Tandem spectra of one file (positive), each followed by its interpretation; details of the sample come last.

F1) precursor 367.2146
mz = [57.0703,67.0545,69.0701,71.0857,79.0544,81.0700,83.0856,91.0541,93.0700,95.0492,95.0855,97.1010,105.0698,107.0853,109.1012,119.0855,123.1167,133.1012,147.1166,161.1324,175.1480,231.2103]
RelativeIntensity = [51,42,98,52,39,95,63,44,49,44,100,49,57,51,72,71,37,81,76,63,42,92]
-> Low-mass fragments fit 147.1166 C11H15+, 133.1012 C10H13+, 95.0855 C7H11+, 81.0700 C6H9+, 69.0701 C5H9+. Tentative formulas, best first: C17H35O6S+ (94% of fragment height); C20H32ClN2O2+ (100% of fragment height). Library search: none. Elutes at 3.0 min.

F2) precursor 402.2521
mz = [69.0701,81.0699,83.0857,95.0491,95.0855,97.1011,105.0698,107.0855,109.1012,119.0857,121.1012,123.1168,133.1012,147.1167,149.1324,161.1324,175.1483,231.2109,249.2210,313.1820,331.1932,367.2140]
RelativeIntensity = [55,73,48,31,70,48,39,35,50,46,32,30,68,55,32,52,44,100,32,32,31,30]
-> Low-mass fragments fit 147.1167 C11H15+, 133.1012 C10H13+, 95.0855 C7H11+, 81.0699 C6H9+, 69.0701 C5H9+. Tentative formulas, best first: C26H32N3O+ (100% of fragment height). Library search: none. Elutes at 3.1 min.

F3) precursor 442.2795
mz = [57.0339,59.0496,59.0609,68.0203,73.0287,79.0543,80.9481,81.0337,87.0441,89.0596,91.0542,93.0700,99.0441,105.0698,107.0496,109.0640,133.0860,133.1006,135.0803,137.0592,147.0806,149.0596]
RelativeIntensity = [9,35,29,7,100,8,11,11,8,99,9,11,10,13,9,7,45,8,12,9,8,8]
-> Likely formula C23H36O7 ([M+NH4]+, ion C23H40NO7+). A better scan would help confirm this. Estimated probability 0.82. Elutes at 3.1 min.

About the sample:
Source given for the study: environmental samples
MS platform: Q Exactive
Preparation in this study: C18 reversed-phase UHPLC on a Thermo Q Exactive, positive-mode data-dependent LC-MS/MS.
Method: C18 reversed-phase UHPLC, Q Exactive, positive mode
Project: EMP 500 Metabolomics
Repository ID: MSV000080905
